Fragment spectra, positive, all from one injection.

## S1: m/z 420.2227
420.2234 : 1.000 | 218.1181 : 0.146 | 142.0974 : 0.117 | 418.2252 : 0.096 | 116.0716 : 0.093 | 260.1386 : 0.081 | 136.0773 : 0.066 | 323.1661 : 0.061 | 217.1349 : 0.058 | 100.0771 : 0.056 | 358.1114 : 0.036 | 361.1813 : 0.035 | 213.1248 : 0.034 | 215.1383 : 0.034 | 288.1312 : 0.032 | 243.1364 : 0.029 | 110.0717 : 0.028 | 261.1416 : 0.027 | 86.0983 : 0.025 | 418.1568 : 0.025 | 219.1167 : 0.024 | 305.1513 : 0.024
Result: C20H30N5O5+; most likely C20H29N5O5 as [M+H]+. No structure assigned. A better scan would help confirm this. Estimated probability 0.81. RT 2.1 min.
Peak assignments: 420.2234 C20H30N5O5+ (precursor) | 305.1513 C16H21N2O4+ | 288.1312 C10H18N5O5+ | 260.1386 C14H18N3O2+ | 243.1364 C14H17N3O+• | 219.1167 C17H15+ | 218.1181 C13H16NO2+ | 217.1349 C13H17N2O+ | 215.1383 C10H19N2O3+ | 213.1248 C10H17N2O3+ | 142.0974 C6H12N3O+ | 116.0716 C5H10NO2+ | 110.0717 C5H8N3+
Structure candidates for C20H29N5O5 [M+H]+, most likely first: NC(N)=NCCCCC(=O)NC(Cc1ccc(O)cc1)C(=O)N1CCCC1C(=O)O (in silico), p=0.19 | something else, p=0.81

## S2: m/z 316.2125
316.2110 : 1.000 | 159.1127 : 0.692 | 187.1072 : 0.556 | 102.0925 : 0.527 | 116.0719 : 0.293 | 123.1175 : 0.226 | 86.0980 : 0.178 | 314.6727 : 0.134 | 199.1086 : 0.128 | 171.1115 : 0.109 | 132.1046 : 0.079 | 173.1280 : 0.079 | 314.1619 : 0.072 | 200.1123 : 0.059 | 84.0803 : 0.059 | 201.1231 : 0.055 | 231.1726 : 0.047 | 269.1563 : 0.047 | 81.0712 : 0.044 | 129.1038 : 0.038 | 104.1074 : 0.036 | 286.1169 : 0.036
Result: Tentative composition C16H30NO5+. A better scan would help confirm this. RT 2.2 min.

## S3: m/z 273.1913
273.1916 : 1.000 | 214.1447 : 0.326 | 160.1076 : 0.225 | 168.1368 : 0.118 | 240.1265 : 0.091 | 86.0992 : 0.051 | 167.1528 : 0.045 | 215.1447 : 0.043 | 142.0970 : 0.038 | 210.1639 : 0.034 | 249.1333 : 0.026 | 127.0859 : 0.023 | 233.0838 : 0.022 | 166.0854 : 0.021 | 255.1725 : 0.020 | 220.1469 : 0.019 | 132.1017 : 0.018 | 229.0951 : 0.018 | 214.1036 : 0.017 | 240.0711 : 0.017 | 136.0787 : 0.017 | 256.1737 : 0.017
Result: C12H25N4O3+; most likely C12H24N4O3 as [M+H]+. No structure assigned. Class: Carboxylic acids and derivatives. A better scan would help confirm this. Estimated probability 0.92. RT 2.2 min.
Peak assignments: 273.1916 C12H25N4O3+ (precursor) | 214.1447 C11H20NO3+ (loss of CH5N3) | 160.1076 C6H14N3O2+ | 142.0970 C6H12N3O+ | 132.1017 C6H14NO2+ | 127.0859 C6H11N2O+

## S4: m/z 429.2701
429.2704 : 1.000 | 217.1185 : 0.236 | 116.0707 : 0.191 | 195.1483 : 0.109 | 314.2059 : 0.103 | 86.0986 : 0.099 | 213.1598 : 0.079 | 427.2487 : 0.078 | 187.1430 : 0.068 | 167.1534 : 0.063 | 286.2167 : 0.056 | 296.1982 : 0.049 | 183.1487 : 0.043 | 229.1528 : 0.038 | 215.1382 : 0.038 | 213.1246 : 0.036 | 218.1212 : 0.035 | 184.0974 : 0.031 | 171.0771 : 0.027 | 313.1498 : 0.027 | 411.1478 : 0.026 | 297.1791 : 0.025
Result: C20H37N4O6+; most likely C20H36N4O6 as [M+H]+. No structure assigned. Estimated probability 0.80. RT 2.2 min.
Peak assignments: 429.2704 C20H37N4O6+ (precursor) | 314.2059 C15H28N3O4+ | 313.1498 C13H21N4O5+ | 296.1982 C15H26N3O3+ | 286.2167 C19H28NO+ | 217.1185 C9H17N2O4+ | 215.1382 C10H19N2O3+ | 213.1598 C11H21N2O2+ | 213.1246 C10H17N2O3+ | 195.1483 C11H19N2O+ | 184.0974 C9H14NO3+ | 183.1487 C10H19N2O+ | 171.0771 C7H11N2O3+ | 116.0707 C5H10NO2+

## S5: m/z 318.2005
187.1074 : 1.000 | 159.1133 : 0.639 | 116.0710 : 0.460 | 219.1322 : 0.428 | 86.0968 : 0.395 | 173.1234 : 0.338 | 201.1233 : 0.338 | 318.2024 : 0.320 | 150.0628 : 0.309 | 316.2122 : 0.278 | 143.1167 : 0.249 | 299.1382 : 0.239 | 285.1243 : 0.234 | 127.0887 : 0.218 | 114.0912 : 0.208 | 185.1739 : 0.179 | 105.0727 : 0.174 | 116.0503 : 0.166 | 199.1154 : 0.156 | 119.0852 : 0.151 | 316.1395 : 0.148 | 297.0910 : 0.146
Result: Tentative composition C14H28N3O5+. A better scan would help confirm this. Estimated probability 0.80. RT 2.3 min.
Peak assignments: 318.2024 C14H28N3O5+ (precursor) | 201.1233 C9H17N2O3+ | 187.1074 C8H15N2O3+ | 159.1133 C7H15N2O2+ | 119.0852 C9H11+ | 116.0710 C5H10NO2+ | 116.0503 C8H6N+ | 114.0912 C6H12NO+ | 86.0968 C5H12N+
Structure candidates for C14H27N3O5 [M+H]+, most likely first: Leu-Ser-Val, CC(C)CC(N)C(=O)NC(CO)C(=O)NC(C(=O)O)C(C)C, p=0.10 | Ser-Val-Ile, CCC(C)C(NC(=O)C(NC(=O)C(N)CO)C(C)C)C(=O)O, p=0.08 | Ile-Ser-Val, CCC(C)C(N)C(=O)NC(CO)C(=O)NC(C(=O)O)C(C)C, p=0.06 | Ser-Ile-Val, CCC(C)C(NC(=O)C(N)CO)C(=O)NC(C(=O)O)C(C)C, p=0.05 | Val-Ser-Ile, CCC(C)C(NC(=O)C(CO)NC(=O)C(N)C(C)C)C(=O)O, p=0.05 | something else, p=0.66

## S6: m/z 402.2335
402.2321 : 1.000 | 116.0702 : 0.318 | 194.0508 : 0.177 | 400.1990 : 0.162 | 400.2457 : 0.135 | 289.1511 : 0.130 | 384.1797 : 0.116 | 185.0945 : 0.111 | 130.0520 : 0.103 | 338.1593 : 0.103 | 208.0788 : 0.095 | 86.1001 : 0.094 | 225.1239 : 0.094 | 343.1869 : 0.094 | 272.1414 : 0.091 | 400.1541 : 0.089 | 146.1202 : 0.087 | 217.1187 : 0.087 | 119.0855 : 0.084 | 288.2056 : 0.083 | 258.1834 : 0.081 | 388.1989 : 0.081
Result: Small ions: 119.0855 C9H11+, 116.0702 C5H10NO2+. Formula: undetermined. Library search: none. RT 2.3 min.

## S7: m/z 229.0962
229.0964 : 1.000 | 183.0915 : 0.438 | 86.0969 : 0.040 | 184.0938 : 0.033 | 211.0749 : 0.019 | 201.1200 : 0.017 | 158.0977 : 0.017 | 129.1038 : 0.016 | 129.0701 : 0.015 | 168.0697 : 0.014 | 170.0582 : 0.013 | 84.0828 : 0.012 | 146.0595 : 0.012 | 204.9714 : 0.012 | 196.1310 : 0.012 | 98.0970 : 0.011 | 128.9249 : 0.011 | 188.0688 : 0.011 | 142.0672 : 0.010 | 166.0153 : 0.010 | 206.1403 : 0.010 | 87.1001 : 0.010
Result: Tentatively CC1=NC(C(=O)O)Cc2c1[nH]c1ccccc21 (C13H12N2O2, [M+H]+). A better scan would help confirm this. Estimated probability 0.56. RT 2.3 min.
Peak assignments: 229.0964 C13H13N2O2+ (precursor) | 183.0915 C12H11N2+ (loss of CH2O2)
Structure candidates for C13H12N2O2 [M+H]+, most likely first: CC1=NC(C(=O)O)Cc2c1[nH]c1ccccc21, p=0.56 | something else, p=0.44

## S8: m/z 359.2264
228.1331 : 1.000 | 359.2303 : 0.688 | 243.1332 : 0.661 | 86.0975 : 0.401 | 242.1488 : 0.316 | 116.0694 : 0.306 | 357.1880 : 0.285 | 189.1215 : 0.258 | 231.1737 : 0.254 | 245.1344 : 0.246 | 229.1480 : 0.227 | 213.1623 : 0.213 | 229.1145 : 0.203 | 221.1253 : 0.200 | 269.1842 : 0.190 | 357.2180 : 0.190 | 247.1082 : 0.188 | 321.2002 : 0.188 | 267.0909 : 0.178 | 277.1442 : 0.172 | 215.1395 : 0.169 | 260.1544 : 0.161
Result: Ion formula C16H31N4O5+; adduct and structure open. A better scan would help confirm this. RT 2.3 min.

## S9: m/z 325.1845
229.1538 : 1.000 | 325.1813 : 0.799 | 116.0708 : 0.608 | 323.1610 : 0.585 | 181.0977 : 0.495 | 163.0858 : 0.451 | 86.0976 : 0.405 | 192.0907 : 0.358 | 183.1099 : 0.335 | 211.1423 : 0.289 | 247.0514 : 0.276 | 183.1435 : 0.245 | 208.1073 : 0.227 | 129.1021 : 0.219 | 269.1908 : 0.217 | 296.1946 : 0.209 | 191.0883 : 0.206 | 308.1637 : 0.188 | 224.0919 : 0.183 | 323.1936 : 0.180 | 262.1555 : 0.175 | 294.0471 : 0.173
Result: Small ions: 116.0708 C5H10NO2+. Formula: undetermined. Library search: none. RT 2.3 min.

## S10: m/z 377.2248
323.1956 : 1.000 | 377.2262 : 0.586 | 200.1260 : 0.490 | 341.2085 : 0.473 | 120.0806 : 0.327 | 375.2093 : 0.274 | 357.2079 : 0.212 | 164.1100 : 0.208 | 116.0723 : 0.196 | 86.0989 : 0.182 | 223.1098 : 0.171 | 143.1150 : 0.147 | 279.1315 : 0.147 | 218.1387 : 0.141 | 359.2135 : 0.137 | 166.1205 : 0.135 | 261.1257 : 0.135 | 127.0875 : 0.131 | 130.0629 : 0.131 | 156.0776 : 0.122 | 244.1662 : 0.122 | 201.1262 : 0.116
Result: Precursor loses 3 H2O to 323.1956. Small ions: 127.0875 C6H11N2O+, 120.0806 C8H10N+. Formula: undetermined. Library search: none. RT 2.3 min.

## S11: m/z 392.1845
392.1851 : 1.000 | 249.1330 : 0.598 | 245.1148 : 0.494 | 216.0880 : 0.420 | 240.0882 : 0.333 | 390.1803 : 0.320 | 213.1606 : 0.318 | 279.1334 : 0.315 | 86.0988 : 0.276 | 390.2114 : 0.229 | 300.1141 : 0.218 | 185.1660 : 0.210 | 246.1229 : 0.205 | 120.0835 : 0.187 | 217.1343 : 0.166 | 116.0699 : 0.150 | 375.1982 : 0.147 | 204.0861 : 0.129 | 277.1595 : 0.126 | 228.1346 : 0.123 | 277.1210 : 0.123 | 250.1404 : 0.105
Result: Small ions: 116.0699 C5H10NO2+. Formula: undetermined. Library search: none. RT 2.3 min.

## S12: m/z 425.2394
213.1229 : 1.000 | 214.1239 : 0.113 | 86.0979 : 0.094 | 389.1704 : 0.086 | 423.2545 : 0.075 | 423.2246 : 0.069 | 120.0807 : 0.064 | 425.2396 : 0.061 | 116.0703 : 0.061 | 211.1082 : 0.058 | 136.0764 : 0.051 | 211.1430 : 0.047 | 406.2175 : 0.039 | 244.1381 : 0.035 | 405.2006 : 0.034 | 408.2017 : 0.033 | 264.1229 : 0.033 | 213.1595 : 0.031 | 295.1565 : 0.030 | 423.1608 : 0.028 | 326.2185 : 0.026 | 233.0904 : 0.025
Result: Tentative composition C20H33N4O6+. Estimated probability 0.65. RT 2.3 min.
Peak assignments: 425.2396 C20H33N4O6+ (precursor) | 213.1229 C10H17N2O3+ | 211.1082 C10H15N2O3+ | 136.0764 C8H10NO+ | 120.0807 C8H10N+ | 116.0703 C5H10NO2+

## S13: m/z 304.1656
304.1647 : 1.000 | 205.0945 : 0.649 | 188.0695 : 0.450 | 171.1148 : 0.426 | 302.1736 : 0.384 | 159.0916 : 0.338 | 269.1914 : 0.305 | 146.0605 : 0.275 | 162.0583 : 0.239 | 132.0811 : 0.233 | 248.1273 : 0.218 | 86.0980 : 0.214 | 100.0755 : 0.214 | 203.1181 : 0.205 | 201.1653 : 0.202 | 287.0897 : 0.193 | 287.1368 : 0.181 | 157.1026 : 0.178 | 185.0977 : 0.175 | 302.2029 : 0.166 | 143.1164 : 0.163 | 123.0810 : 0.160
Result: Tentative composition C16H22N3O3+. RT 2.3 min.

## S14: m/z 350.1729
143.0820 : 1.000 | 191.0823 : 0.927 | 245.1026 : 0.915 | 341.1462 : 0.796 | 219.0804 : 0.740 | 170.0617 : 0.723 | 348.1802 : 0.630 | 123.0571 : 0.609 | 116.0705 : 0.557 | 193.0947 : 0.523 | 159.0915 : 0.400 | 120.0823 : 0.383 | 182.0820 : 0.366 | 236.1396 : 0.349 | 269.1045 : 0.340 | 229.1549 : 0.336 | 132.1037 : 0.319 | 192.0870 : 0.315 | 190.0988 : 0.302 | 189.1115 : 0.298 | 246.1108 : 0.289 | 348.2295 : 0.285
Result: Tentative composition C14H28N3O5S+. A better scan would help confirm this. Estimated probability 0.68. RT 2.3 min.
Peak assignments: 236.1396 C12H18N3O2+ | 229.1549 C11H21N2O3+ | 219.0804 C8H15N2O3S+ | 191.0823 C10H11N2O2+ | 190.0988 C12H14O2+• | 189.1115 C9H17O4+ | 182.0820 C9H12NO3+ | 159.0915 C10H11N2+ | 143.0820 C6H11N2O2+ | 116.0705 C5H10NO2+

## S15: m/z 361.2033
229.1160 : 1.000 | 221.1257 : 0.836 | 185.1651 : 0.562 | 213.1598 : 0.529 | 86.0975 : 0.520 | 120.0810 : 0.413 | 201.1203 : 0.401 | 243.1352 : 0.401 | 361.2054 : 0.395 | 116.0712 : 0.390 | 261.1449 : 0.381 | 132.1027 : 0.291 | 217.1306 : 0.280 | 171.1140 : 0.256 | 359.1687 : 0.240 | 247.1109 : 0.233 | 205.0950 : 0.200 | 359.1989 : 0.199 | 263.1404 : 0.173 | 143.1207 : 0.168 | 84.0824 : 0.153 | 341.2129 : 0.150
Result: Small ions: 132.1027 C6H14NO2+, 120.0810 C8H10N+, 116.0712 C5H10NO2+. Formula: undetermined. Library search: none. RT 2.3 min.

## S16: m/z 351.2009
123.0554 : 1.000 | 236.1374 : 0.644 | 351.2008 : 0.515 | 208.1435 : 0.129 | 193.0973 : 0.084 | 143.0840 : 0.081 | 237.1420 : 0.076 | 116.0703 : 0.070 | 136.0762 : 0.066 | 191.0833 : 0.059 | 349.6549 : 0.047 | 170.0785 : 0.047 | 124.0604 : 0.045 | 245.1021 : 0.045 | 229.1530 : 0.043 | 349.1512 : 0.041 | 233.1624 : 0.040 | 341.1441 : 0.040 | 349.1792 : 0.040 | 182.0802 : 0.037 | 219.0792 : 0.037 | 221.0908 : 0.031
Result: C17H27N4O4+; most likely C17H26N4O4 as [M+H]+. No structure assigned. A better scan would help confirm this. Estimated probability 0.72. RT 2.3 min.
Peak assignments: 351.2008 C17H27N4O4+ (precursor) | 208.1435 C11H18N3O+ | 193.0973 C10H13N2O2+ | 136.0762 C8H10NO+ | 123.0554 C6H7N2O+ | 116.0703 C5H10NO2+

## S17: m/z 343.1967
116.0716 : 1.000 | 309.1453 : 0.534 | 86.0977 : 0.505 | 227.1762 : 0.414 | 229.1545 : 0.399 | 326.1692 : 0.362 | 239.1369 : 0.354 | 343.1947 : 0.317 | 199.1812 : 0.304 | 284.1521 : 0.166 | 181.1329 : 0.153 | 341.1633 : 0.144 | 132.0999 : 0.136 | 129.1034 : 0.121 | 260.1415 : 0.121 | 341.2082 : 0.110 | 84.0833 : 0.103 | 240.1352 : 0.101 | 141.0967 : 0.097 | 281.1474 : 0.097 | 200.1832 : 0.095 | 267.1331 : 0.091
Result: Tentative composition C15H27N4O5+. RT 2.3 min.

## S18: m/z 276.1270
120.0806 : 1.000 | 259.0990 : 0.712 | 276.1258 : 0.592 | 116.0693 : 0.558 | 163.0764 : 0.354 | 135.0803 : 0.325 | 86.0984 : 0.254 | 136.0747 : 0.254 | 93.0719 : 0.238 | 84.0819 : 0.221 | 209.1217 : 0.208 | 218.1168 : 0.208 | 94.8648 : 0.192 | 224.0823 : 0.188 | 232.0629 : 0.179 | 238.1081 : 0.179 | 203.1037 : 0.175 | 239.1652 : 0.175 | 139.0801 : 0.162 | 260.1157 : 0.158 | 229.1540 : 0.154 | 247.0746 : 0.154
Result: Tentative composition C12H22NO4S+. A better scan would help confirm this. RT 2.4 min.

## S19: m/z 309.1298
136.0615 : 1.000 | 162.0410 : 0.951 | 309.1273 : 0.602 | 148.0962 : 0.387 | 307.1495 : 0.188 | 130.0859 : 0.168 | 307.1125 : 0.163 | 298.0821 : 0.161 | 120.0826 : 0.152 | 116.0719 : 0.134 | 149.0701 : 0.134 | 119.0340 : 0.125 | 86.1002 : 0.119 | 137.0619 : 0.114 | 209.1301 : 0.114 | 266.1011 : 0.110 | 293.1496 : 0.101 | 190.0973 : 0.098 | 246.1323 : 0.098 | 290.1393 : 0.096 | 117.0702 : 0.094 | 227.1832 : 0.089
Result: Small ions: 148.0962 C6H14NO3+, 117.0702 C9H9+. Formula: undetermined. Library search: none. RT 2.4 min.

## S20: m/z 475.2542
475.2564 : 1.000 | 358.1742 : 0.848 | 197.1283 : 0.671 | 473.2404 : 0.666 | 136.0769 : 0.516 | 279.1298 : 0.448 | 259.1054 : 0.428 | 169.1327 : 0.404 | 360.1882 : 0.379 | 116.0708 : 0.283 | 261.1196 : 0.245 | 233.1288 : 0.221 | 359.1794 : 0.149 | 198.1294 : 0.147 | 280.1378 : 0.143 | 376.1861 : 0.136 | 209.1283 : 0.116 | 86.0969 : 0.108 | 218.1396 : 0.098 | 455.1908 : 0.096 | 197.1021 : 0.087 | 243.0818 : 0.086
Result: C24H35N4O6+; most likely C24H34N4O6 as [M+H]+. No structure assigned. RT 2.4 min.

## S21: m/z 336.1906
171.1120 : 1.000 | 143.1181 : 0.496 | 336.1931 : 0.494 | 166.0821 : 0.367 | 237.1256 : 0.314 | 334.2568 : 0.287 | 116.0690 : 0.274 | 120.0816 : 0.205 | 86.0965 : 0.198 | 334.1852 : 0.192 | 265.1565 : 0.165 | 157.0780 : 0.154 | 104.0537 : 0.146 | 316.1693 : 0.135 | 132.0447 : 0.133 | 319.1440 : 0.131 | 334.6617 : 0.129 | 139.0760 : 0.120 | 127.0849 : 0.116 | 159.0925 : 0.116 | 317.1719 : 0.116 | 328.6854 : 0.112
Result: Tentative composition C17H26N3O4+. Estimated probability 0.58. RT 2.4 min.
Peak assignments: 336.1931 C17H26N3O4+ (precursor) | 317.1719 C17H23N3O3+• | 265.1565 C17H19N3+• | 237.1256 C15H15N3+• | 171.1120 C8H15N2O2+ | 166.0821 C4H12N3O4+ | 159.0925 C10H11N2+ | 143.1181 C7H15N2O+ | 139.0760 C8H11O2+ | 132.0447 C8H6NO+ | 120.0816 C8H10N+ | 86.0965 C5H12N+
Structure candidates for C17H25N3O4 [M+H]+, most likely first: Gly-Leu-Phe, CC(C)CC(NC(=O)CN)C(=O)NC(Cc1ccccc1)C(=O)O, p=0.21 | Gly-Ile-Phe, CCC(C)C(NC(=O)CN)C(=O)NC(Cc1ccccc1)C(=O)O, p=0.05 | Leu-Gly-Phe, CC(C)CC(N)C(=O)NCC(=O)NC(Cc1ccccc1)C(=O)O, p=0.04 | something else, p=0.70

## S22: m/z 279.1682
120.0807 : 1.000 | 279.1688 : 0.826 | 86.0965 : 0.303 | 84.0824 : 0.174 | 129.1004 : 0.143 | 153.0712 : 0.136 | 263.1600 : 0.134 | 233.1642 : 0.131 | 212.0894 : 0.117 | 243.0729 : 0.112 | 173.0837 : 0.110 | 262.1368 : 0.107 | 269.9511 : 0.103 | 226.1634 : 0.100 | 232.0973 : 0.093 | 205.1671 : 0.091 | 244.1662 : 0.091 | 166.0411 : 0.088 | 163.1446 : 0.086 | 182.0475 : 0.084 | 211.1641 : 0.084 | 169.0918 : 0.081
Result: Tentatively H-Ile-Phe, CCC(C)C(N)C(=O)NC(Cc1ccccc1)C(=O)O or a related isomer (C15H22N2O3, [M+H]+). Class: Carboxylic acids and derivatives. A better scan would help confirm this. Estimated probability 0.69. RT 2.4 min.
Peak assignments: 279.1688 C15H23N2O3+ (precursor) | 233.1642 C14H21N2O+ (loss of CH2O2) | 173.0837 C11H11NO+• | 163.1446 C7H19N2O2+ | 120.0807 C8H10N+ | 86.0965 C5H12N+
Structure candidates for C15H22N2O3 [M+H]+, most likely first: H-Ile-Phe, CCC(C)C(N)C(=O)NC(Cc1ccccc1)C(=O)O, p=0.26 | H-Leu-Phe-OH, CC(C)CC(N)C(=O)NC(Cc1ccccc1)C(=O)O, p=0.16 | something else, p=0.58

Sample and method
Species: Mus musculus
Mass spectrometer: maXis
Preparation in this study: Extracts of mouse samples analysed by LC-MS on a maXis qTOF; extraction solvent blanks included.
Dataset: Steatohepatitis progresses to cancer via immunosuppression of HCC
